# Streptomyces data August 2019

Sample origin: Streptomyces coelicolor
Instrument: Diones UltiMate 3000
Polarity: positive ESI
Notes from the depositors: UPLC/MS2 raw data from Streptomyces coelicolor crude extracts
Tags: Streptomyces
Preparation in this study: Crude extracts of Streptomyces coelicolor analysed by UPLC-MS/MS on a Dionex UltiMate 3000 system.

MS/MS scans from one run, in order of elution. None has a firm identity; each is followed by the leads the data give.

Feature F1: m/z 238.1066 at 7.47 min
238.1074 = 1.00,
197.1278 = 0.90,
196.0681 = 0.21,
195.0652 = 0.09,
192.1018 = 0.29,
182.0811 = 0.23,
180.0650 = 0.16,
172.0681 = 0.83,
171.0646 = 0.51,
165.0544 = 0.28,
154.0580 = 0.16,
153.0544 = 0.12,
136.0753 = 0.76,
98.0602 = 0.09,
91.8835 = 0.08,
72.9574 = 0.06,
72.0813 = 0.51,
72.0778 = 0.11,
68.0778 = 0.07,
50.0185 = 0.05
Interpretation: Composition C12H16NO4+; not identified further. Likely class: Carboxylic acids and derivatives. (p = 0.99).
Peaks: 72.0813 C4H10N+ (loss of C8H6O4); 98.0602 C5H8NO+ (loss of C7H8O3); 136.0753 C8H10NO+ (loss of C4H6O3); 153.0544 C8H9O3+ (loss of C4H7NO); 165.0544 C9H9O3+ (loss of C3H7NO); 171.0646 C8H11O4+ (loss of C4H5N); 180.0650 C9H10NO3+ (loss of C3H6O); 182.0811 C9H12NO3+ (loss of C3H4O); 192.1018 C11H14NO2+ (loss of CH2O2); 195.0652 C10H11O4+ (loss of C2H5N); 238.1074 C12H16NO4+ precursor

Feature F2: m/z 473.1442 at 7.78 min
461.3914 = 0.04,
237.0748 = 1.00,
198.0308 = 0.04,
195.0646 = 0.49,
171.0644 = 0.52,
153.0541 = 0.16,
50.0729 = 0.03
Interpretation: Possibly a dimer of the ion at 237.0748. Ranked ion formulas (unconfirmed): C24H25O10+ (89% of fragment height). The first would be C24H24O10 as [M+H]+. Under C24H25O10+: fragment formulas: 237.0748 C12H13O5+, 195.0646 C10H11O4+, 171.0644 C8H11O4+, 153.0541 C8H9O3+.

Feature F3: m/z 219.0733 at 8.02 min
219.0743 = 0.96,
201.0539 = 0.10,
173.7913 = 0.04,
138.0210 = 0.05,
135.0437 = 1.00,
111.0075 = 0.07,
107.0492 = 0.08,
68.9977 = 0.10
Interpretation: Small ions: 111.0075 C5H3O3+, 107.0492 C7H7O+.

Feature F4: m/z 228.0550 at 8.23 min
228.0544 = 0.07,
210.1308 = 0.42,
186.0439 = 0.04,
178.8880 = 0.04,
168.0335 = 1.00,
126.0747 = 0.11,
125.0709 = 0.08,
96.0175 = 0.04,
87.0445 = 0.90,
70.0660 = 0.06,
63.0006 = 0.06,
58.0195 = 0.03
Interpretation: [M+H]+ of C8H15Cl2NO2; best candidate, uncertain: 2-[bis(2-chloroethyl)amino]ethyl acetate, CC(=O)OCCN(CCCl)CCCl. (p = 0.68).
Peaks: 70.0660 C4H8N+ (loss of C4H8Cl2O2); 87.0445 C4H7O2+ (loss of C4H9Cl2N); 168.0335 C6H12Cl2N+ (loss of C2H4O2); 186.0439 C6H14Cl2NO+ (loss of C2H2O); 228.0544 C8H16Cl2NO2+ precursor
Ranked candidates for C8H15Cl2NO2 [M+H]+: 2-[bis(2-chloroethyl)amino]ethyl acetate, CC(=O)OCCN(CCCl)CCCl, p=68%; not listed, p=32%

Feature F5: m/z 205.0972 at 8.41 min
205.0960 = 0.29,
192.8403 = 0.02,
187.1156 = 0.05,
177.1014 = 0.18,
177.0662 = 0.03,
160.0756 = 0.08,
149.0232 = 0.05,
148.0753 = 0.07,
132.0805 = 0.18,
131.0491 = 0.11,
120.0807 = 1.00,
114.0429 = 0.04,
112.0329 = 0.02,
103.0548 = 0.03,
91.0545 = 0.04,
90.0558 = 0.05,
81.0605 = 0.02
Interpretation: [M+H]+ of C11H12N2O2; a weak lead is O=C1CNC(=O)C(Cc2ccccc2)N1 or something close to it. Likely class: Carboxylic acids and derivatives. (p = 0.57).
Peaks: 90.0558 C3H8NO2+ (loss of C8H5N); 120.0807 C8H10N+ (loss of C3H3NO2); 131.0491 C9H7O+ (loss of C2H6N2O); 132.0805 C9H10N+ (loss of C2H3NO2); 148.0753 C9H10NO+ (loss of C2H3NO); 160.0756 C10H10NO+ (loss of CH3NO); 177.1014 C10H13N2O+ (loss of CO); 205.0960 C11H13N2O2+ precursor
Ranked candidates for C11H12N2O2 [M+H]+: O=C1CNC(=O)C(Cc2ccccc2)N1, p=57%; not listed, p=43%

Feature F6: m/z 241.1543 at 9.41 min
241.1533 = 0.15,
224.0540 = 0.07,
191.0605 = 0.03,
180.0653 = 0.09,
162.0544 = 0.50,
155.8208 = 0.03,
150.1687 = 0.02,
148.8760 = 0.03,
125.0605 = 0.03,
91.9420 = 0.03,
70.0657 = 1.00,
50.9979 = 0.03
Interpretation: Likely formula C12H20N2O3 ([M+H]+, ion C12H21N2O3+). (p = 0.78).
Peaks: 70.0657 C4H8N+ (loss of C8H13NO3); 241.1533 C12H21N2O3+ precursor
Ranked candidates for C12H20N2O3 [M+H]+: O=C(NC1(C(=O)O)CCCCC1)C1CCCN1, p=18%; O=C(O)C1CCC(NC(=O)C2CCCN2)CC1, p=4%; 1-(cyclohexylcarbamoyl)pyrrolidine-2-carboxylic acid, O=C(O)C1CCCN1C(=O)NC1CCCCC1, p=3%; not listed, p=75%

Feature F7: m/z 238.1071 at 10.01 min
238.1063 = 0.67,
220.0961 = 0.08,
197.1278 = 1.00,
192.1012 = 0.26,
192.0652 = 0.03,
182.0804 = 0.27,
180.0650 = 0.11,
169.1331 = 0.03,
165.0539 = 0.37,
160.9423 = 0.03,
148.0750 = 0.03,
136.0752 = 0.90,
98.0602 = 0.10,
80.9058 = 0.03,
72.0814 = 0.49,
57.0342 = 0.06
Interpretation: Likely formula C12H15NO4 ([M+H]+, ion C12H16NO4+). (p = 0.97).
Peaks: 57.0342 C3H5O+ (loss of C9H11NO3); 72.0814 C4H10N+ (loss of C8H6O4); 98.0602 C5H8NO+ (loss of C7H8O3); 136.0752 C8H10NO+ (loss of C4H6O3); 165.0539 C9H9O3+ (loss of C3H7NO); 180.0650 C9H10NO3+ (loss of C3H6O); 182.0804 C9H12NO3+ (loss of C3H4O); 192.1012 C11H14NO2+ (loss of CH2O2); 220.0961 C12H14NO3+ (loss of H2O); 238.1063 C12H16NO4+ precursor
Ranked candidates for C12H15NO4 [M+H]+: 3-(4-hydroxyphenyl)-2-(propanoylamino)propanoic acid, CCC(=O)NC(Cc1ccc(O)cc1)C(=O)O, p=20%; not listed, p=80%

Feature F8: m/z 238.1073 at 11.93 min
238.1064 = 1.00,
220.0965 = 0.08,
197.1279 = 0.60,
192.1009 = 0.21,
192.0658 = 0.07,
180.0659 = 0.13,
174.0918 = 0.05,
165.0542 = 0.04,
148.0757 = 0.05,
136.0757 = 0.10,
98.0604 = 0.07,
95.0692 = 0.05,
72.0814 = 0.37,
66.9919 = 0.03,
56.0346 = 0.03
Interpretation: Likely formula C12H15NO4 ([M+H]+, ion C12H16NO4+). (p = 0.78).
Peaks: 72.0814 C4H10N+ (loss of C8H6O4); 98.0604 C5H8NO+ (loss of C7H8O3); 136.0757 C8H10NO+ (loss of C4H6O3); 148.0757 C9H10NO+ (loss of C3H6O3); 165.0542 C9H9O3+ (loss of C3H7NO); 174.0918 C11H12NO+ (loss of CH2O2 + H2O); 180.0659 C9H10NO3+ (loss of C3H6O); 192.0658 C10H10NO3+ (loss of C2H6O); 192.1009 C11H14NO2+ (loss of CH2O2); 220.0965 C12H14NO3+ (loss of H2O); 238.1064 C12H16NO4+ precursor

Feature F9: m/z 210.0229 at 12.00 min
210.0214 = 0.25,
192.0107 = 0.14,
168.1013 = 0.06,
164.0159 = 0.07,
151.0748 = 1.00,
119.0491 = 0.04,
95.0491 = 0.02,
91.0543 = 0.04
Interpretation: Likely formula C9H7NO3S ([M+H]+, ion C9H8NO3S+). Some main peaks are unassigned, so the spectrum may be mixed.

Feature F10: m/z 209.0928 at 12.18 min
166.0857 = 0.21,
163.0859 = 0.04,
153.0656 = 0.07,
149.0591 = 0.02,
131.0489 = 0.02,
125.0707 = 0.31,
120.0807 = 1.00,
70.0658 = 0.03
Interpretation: [M+H]+ of C10H12N2O3; best candidate, uncertain: N-carbamoylphenylalanine, NC(=O)NC(Cc1ccccc1)C(=O)O. (p = 0.69).
Peaks: 120.0807 C8H10N+ (loss of C2H3NO3); 125.0707 C6H9N2O+ (loss of C4H4O2); 153.0656 C7H9N2O2+ (loss of C3H4O); 166.0857 C9H12NO2+ (loss of HNCO)
Ranked candidates for C10H12N2O3 [M+H]+: N-carbamoylphenylalanine, NC(=O)NC(Cc1ccccc1)C(=O)O, p=69%; not listed, p=31%

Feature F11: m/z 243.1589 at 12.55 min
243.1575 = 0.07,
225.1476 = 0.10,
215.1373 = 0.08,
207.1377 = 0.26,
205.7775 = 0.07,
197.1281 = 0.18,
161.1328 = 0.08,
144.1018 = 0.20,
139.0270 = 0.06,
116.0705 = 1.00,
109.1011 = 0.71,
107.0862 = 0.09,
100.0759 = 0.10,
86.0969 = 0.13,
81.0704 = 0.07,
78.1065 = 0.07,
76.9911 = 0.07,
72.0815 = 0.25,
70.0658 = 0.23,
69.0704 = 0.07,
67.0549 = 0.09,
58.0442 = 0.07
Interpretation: Losses from the precursor: 2 H2O to 207.1377. Small ions: 109.1011 C8H13+, 107.0862 C8H11+, 86.0969 C5H12N+, 81.0704 C6H9+, 72.0815 C4H10N+, 70.0658 C4H8N+, 69.0704 C5H9+, 67.0549 C5H7+. Commonly read as 70.0658 (proline immonium), though other structures fit.

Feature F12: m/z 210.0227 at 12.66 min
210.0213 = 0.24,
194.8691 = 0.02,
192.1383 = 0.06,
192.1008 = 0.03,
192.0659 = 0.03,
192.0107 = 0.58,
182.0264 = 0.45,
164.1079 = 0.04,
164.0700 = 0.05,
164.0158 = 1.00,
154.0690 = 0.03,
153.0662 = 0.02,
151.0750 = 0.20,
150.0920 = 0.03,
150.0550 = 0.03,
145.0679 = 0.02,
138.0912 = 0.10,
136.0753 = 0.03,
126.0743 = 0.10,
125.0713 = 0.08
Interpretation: Likely formula C9H7NO3S ([M+H]+, ion C9H8NO3S+). (p = 0.90).
Peaks: 164.0158 C8H6NOS+ (loss of CH2O2); 182.0264 C8H8NO2S+ (loss of CO); 192.0107 C9H6NO2S+ (loss of H2O); 210.0213 C9H8NO3S+ precursor

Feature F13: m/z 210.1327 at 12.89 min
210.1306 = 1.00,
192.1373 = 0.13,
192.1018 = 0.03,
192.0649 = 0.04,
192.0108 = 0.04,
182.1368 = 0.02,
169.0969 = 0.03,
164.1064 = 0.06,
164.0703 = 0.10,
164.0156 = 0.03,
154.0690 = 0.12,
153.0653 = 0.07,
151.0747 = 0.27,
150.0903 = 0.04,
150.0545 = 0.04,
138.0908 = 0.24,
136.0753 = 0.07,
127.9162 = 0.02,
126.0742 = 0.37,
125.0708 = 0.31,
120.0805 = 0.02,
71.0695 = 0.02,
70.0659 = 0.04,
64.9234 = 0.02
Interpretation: Best ion formula, uncertain: C11H17N2O2+. The selected precursor is its M+1 isotope peak. (p = 0.76)

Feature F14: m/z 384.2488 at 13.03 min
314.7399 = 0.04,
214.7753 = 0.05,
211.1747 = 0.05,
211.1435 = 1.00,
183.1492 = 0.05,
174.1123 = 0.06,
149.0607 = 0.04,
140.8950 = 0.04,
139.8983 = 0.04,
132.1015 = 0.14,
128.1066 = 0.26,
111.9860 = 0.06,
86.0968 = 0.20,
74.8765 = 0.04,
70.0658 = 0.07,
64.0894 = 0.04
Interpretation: Small ions: 86.0968 C5H12N+, 70.0658 C4H8N+. Commonly read as 86.0968 (leucine or isoleucine immonium), though other structures fit. Ranked ion formulas (unconfirmed): C19H34N3O5+ (62% of fragment height).

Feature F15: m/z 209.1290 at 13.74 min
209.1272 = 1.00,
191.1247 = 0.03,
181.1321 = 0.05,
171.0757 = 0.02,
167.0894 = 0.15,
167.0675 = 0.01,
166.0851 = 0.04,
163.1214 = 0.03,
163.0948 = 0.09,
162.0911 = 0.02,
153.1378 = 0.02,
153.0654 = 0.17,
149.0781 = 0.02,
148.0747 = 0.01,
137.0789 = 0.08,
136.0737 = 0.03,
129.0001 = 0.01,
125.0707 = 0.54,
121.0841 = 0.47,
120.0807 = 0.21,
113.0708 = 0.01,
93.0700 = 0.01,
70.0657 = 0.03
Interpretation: Best ion formula, uncertain: C11H17N2O2+. (p = 0.63).
Peaks: 70.0657 C4H8N+ (loss of C7H9NO2); 120.0807 C8H10N+ (loss of C3H7NO2); 125.0707 C6H9N2O+ (loss of C5H8O); 153.0654 C7H9N2O2+ (loss of C4H8); 153.1378 C9H17N2+ (loss of C2O2); 163.1214 C10H15N2+ (loss of CH2O2); 166.0851 C9H12NO2+ (loss of C2H5N); 181.1321 C10H17N2O+ (loss of CO); 209.1272 C11H17N2O2+ precursor

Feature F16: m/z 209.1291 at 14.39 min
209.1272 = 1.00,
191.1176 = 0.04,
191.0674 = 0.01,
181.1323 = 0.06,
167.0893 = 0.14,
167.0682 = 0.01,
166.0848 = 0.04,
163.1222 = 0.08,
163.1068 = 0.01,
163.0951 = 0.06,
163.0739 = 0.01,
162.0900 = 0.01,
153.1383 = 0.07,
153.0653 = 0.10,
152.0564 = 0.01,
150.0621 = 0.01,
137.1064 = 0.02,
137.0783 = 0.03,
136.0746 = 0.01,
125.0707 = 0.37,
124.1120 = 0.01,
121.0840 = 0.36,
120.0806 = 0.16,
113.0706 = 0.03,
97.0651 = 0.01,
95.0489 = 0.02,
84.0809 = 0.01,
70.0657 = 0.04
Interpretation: Best ion formula, uncertain: C11H17N2O2+. (p = 0.63).
Peaks: 70.0657 C4H8N+ (loss of C7H9NO2); 95.0489 C6H7O+ (loss of C5H10N2O); 113.0706 C5H9N2O+ (loss of C6H8O); 120.0806 C8H10N+ (loss of C3H7NO2); 125.0707 C6H9N2O+ (loss of C5H8O); 137.1064 C8H13N2+ (loss of C3H4O2); 153.0653 C7H9N2O2+ (loss of C4H8); 153.1383 C9H17N2+ (loss of C2O2); 163.1222 C10H15N2+ (loss of CH2O2); 166.0848 C9H12NO2+ (loss of C2H5N); 181.1323 C10H17N2O+ (loss of CO); 191.1176 C11H15N2O+ (loss of H2O); 209.1272 C11H17N2O2+ precursor

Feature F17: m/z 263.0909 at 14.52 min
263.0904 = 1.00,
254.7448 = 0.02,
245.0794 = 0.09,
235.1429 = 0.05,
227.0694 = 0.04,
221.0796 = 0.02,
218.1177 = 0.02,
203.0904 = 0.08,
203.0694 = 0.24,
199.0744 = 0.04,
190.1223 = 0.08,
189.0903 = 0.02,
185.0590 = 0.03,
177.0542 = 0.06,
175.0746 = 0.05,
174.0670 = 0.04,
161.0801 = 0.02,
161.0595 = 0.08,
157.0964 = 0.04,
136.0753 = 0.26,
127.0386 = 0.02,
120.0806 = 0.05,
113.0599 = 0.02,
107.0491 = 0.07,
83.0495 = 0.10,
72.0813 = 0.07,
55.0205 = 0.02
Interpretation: Losses from the precursor: H2O to 245.0794, 2 H2O to 227.0694, C2H4O2 to 203.0694, CH2O2 + H2O to 199.0744. Small ions: 120.0806 C8H10N+, 113.0599 C6H9O2+, 83.0495 C5H7O+, 72.0813 C4H10N+. Commonly read as 120.0806 (phenylalanine immonium), though other structures fit.

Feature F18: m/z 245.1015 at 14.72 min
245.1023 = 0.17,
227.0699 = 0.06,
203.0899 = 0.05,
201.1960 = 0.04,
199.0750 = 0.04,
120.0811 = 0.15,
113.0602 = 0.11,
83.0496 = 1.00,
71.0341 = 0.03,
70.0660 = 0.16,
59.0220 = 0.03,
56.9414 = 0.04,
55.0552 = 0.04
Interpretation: Losses from the precursor: C5H8O4 to 113.0602, C6H10O5 to 83.0496. Small ions: 120.0811 C8H10N+, 113.0602 C6H9O2+, 83.0496 C5H7O+, 70.0660 C4H8N+. Commonly read as 70.0660 (proline immonium), though other structures fit.

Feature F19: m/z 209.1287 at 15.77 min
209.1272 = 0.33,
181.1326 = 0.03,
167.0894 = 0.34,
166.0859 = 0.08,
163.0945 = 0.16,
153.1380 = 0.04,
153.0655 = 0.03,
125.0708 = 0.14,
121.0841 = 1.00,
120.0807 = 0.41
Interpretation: Best ion formula, uncertain: C11H17N2O2+. Some main peaks are unassigned, so the spectrum may be mixed.
